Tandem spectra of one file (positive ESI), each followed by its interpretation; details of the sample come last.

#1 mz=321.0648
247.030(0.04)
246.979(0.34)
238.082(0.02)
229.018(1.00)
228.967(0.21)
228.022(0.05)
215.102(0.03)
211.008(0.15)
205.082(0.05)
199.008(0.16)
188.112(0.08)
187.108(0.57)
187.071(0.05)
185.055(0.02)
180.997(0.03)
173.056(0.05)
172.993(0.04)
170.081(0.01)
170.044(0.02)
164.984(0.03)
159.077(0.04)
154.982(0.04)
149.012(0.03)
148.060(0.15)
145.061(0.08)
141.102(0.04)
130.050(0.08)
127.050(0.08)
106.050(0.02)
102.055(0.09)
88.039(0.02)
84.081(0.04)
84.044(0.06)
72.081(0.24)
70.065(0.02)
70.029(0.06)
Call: Low-mass fragments fit 130.050 C5H8NO3+, 127.050 C5H7N2O2+, 102.055 C4H8NO2+, 84.044 C4H6NO+, 72.081 C4H10N+. No confident formula. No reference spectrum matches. Elutes at 0.8 min.

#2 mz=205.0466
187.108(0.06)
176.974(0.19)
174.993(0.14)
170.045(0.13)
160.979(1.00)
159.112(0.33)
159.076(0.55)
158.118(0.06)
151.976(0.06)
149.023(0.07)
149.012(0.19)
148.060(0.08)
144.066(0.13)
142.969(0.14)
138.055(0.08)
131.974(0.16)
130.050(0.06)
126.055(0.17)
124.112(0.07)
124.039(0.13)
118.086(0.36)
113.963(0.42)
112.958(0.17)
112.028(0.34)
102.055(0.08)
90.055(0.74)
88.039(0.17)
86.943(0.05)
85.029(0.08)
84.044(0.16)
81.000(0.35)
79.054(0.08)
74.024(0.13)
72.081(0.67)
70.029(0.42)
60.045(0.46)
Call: Ion formula probably C6H14KO5+. This ion alone may not settle the call. Some main peaks are unassigned, so the spectrum may be mixed. Elutes at 0.9 min.

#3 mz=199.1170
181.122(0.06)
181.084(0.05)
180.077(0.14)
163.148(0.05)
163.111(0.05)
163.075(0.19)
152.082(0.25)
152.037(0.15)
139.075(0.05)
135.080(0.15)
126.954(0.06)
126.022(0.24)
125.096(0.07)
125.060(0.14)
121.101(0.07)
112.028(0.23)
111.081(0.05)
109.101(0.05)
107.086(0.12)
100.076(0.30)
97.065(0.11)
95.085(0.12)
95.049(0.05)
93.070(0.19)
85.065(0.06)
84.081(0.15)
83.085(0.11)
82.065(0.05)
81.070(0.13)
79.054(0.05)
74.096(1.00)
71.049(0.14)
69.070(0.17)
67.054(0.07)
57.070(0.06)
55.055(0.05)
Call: Low-mass fragments fit 152.082 C7H10N3O+, 100.076 C5H10NO+, 93.070 C7H9+, 74.096 C4H12N+, 69.070 C5H9+. No confident formula. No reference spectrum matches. Elutes at 0.8 min.

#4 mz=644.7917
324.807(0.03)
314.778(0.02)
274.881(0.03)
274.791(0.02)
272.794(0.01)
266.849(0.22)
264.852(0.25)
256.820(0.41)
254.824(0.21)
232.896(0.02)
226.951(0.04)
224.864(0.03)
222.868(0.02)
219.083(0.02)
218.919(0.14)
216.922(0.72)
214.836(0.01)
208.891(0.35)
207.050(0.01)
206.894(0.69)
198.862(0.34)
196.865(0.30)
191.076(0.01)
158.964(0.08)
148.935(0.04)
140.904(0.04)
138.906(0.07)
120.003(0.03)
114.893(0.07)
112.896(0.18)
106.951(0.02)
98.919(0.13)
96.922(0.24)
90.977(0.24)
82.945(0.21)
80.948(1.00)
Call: Likely inorganic or metal-containing ion. Estimated probability 0.80. Elutes at 0.6 min.

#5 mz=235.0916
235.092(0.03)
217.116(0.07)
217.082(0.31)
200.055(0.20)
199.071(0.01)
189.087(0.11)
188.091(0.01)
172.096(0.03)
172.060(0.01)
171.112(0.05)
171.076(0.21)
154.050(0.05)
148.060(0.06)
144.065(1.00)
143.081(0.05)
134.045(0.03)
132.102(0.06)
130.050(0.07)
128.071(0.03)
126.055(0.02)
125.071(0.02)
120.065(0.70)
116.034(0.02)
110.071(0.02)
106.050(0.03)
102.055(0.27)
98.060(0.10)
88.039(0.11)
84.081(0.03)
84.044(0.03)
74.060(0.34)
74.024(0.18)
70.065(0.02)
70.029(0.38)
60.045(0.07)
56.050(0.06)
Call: Neutral losses: H2O to 217.082, H2O + NH3 to 200.055, CH2O2 to 189.087, CH2O2 + H2O to 171.076. Main product ions: 217.082 C8H13N2O5+, 144.065 C6H10NO3+, 120.065 C4H10NO3+, 102.055 C4H8NO2+, 74.060 C3H8NO+, 70.029 C3H4NO+. [M+H]+ of C8H14N2O6; a weak lead is beta-aspartyl-threonine, CC(O)C(NC(=O)CC(N)C(=O)O)C(=O)O or something close to it. Estimated probability 0.51. Elutes at 0.7 min.
Structure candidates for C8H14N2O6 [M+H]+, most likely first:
beta-aspartyl-threonine, CC(O)C(NC(=O)CC(N)C(=O)O)C(=O)O, p=0.38
aspartylthreonine, CC(O)C(NC(=O)C(N)CC(=O)O)C(=O)O, p=0.09
none of these, p=0.53

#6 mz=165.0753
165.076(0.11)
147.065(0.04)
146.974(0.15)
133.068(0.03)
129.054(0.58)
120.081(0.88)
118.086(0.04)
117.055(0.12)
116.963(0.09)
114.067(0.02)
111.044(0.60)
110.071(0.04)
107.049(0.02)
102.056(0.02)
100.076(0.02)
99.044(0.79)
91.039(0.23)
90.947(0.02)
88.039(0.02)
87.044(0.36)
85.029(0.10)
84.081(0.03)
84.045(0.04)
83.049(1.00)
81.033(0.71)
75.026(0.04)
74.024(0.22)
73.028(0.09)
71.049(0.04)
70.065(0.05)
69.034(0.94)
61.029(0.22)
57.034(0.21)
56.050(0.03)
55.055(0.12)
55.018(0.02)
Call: Neutral losses: 2 H2O to 129.054, 3 H2O to 111.044. Low-mass fragments fit 99.044 C5H7O2+, 91.039 C3H7O3+, 87.044 C4H7O2+, 61.029 C2H5O2+, 57.034 C3H5O+. No confident formula. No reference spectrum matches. Elutes at 0.7 min.

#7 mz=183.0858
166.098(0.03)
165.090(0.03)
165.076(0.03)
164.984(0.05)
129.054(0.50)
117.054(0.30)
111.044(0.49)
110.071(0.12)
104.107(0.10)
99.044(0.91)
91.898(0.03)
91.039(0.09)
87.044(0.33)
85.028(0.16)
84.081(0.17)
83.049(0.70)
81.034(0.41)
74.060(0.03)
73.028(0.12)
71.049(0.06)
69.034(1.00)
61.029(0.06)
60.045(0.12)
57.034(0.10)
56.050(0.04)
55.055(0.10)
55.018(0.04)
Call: Neutral losses: 3 H2O to 129.054. Low-mass fragments fit 117.054 C5H9O3+, 110.071 C5H8N3+, 84.081 C5H10N+, 81.034 C5H5O+, 69.034 C4H5O+. No confident formula. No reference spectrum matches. Elutes at 0.7 min.

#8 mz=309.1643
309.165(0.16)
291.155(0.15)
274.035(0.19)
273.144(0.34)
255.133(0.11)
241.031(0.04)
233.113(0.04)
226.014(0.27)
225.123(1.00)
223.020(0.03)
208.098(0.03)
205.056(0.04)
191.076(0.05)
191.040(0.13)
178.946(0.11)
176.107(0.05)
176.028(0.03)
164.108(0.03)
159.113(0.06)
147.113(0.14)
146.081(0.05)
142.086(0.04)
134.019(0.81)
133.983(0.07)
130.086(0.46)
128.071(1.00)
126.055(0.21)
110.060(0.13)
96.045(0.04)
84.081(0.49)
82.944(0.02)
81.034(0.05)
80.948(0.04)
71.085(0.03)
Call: Neutral losses: H2O to 291.155, 2 H2O to 273.144, 3 H2O to 255.133, C6H10O5 to 147.113. Fragment formulas: 273.144 C12H21N2O5+, 225.123 C11H17N2O3+, 130.086 C6H12NO2+, 128.071 C6H10NO2+, 126.055 C6H8NO2+, 84.081 C5H10N+. [M+H]+ of C12H24N2O7; best candidate, uncertain: fructosyl-lysine, NC(CCCCNCC(=O)C(O)C(O)C(O)CO)C(=O)O. Likely class: Carboxylic acids and derivatives. Estimated probability 0.65. Elutes at 0.6 min.
Structure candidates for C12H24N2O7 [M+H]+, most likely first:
fructosyl-lysine, NC(CCCCNCC(=O)C(O)C(O)C(O)CO)C(=O)O, p=0.65
none of these, p=0.35

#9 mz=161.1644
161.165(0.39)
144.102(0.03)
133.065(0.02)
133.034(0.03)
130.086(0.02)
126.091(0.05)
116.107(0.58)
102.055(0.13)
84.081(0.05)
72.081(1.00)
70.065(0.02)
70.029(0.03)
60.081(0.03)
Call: Neutral losses: C2H7N to 116.107. Fragments: 116.107 C6H14NO+, 84.081 C5H10N+, 72.081 C4H10N+. [M+H]+ of C8H20N2O; best candidate, uncertain: 2-[2-(dimethylamino)ethoxy]-N,N-dimethylethanamine, CN(C)CCOCCN(C)C. Likely class: Organonitrogen compounds. Estimated probability 0.65. Elutes at 0.6 min.
Structure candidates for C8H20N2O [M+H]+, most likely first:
2-[2-(dimethylamino)ethoxy]-N,N-dimethylethanamine, CN(C)CCOCCN(C)C, p=0.65
none of these, p=0.35

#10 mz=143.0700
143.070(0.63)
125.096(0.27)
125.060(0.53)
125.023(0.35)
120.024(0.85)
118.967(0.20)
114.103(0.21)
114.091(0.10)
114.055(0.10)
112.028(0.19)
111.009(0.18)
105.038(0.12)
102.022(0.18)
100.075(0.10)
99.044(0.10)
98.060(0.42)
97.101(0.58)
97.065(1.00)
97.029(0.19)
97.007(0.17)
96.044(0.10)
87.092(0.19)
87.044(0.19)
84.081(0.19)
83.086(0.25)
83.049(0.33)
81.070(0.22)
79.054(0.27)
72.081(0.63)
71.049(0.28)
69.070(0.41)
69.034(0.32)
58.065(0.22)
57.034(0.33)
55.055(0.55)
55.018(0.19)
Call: Neutral losses: H2O to 125.060, CH2O2 to 97.065, C2H4O2 to 83.049, C2H2O3 to 69.070. Low-mass fragments fit 125.060 C7H9O2+, 98.060 C5H8NO+, 97.065 C6H9O+, 69.070 C5H9+, 55.055 C4H7+. No confident formula. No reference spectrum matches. Elutes at 0.9 min.

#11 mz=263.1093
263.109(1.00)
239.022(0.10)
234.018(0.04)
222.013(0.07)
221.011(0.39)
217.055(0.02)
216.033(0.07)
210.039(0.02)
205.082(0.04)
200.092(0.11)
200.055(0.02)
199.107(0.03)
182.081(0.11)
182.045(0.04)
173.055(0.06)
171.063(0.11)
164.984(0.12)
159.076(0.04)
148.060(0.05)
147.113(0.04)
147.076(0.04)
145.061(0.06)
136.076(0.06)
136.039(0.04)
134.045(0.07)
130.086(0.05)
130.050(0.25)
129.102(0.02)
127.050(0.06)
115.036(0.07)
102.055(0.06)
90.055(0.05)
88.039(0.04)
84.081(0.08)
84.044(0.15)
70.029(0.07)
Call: Low-mass fragments fit 147.076 C5H11N2O3+, 145.061 C5H9N2O3+, 130.086 C6H12NO2+, 127.050 C5H7N2O2+, 102.055 C4H8NO2+. No confident formula. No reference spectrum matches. Elutes at 0.9 min.

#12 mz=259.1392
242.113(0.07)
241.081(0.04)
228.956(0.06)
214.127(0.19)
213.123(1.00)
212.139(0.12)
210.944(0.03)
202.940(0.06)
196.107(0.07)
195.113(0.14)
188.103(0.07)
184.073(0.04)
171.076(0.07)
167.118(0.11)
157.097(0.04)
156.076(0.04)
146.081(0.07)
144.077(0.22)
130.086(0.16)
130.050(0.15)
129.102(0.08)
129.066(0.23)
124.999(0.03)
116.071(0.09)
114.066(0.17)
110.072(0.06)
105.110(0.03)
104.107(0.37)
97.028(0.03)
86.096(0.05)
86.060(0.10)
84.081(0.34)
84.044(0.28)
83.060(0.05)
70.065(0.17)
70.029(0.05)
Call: Fragments: 144.077 C5H10N3O2+, 129.066 C5H9N2O2+, 114.066 C4H8N3O+, 104.107 C5H14NO+, 84.081 C5H10N+, 84.044 C4H6NO+. C10H19N4O4+; most likely C10H18N4O4 as [M+H]+. No structure assigned. Likely class: Carboxylic acids and derivatives. Estimated probability 0.77. Elutes at 0.7 min.

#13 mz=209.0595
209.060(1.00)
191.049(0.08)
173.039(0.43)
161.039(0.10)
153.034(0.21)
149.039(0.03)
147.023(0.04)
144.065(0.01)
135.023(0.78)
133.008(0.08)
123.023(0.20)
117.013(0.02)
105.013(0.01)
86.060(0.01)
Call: Neutral losses: 2 H2O to 173.039. Candidate ion formulas, none certain: C14H9O2+, score 0.87. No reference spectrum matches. Elutes at 0.8 min.

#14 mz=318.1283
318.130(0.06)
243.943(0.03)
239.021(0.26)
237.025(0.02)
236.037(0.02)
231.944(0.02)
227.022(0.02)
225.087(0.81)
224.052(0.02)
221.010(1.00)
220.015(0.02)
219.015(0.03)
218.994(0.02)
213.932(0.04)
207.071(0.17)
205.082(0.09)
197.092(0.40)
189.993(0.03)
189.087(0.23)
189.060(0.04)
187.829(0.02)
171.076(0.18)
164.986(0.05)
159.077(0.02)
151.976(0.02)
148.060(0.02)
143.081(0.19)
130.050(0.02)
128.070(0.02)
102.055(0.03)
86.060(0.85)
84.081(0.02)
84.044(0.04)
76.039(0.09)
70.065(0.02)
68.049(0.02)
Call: Neutral losses: C5H7NO3 to 189.087. Fragment formulas: 225.087 C10H13N2O4+, 86.060 C4H8NO+. C12H20N3O7+; most likely C12H19N3O7 as [M+H]+. No structure assigned. Likely class: Carboxylic acids and derivatives. Estimated probability 0.77. Elutes at 0.9 min.
Structure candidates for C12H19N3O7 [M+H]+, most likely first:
NCC(=O)N1CC(O)CC1C(=O)NC(CCC(=O)O)C(=O)O, p=0.10
O=C(O)CCC(NC(=O)CNC(=O)C1CC(O)CN1)C(=O)O (in silico), p=0.06
O=C(O)CCC(NC(=O)C1CC(O)CN1)C(=O)NCC(=O)O (in silico), p=0.05
none of these, p=0.79

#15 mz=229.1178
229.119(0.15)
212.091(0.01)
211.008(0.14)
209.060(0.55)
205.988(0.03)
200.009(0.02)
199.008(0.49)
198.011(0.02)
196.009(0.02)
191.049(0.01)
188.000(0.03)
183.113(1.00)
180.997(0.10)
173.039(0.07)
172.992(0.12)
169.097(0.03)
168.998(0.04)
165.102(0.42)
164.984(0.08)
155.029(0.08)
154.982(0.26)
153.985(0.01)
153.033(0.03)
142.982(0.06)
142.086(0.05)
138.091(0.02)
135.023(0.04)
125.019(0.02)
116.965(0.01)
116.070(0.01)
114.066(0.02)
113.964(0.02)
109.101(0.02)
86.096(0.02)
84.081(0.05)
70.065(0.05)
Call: Neutral losses: CH2O2 to 183.113, CH2O2 + H2O to 165.102. Assigned ions: 183.113 C9H15N2O2+, 165.102 C9H13N2O+. C10H17N2O4+; most likely C10H16N2O4 as [M+H]+. No structure assigned. Elutes at 0.8 min.

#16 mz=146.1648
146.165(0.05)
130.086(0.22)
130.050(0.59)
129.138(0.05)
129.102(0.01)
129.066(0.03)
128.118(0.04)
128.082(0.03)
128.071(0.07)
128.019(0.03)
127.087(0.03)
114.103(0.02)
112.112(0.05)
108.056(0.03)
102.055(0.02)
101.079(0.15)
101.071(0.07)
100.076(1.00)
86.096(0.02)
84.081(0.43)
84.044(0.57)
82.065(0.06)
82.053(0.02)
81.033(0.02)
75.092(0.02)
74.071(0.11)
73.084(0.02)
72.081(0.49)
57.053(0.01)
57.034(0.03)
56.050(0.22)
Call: The ion is C7H20N3+. This scan alone may not settle the call. Some main peaks are unassigned, so the spectrum may be mixed. Elutes at 0.6 min.

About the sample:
Organism or sample type: Nasua nasua
MS platform: Q Exactive
Sample: material: feces; extract: 50% methanol; method: LC-MS/MS, Q Exactive, DDA
Title: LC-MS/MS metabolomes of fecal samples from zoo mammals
Keywords: Feces
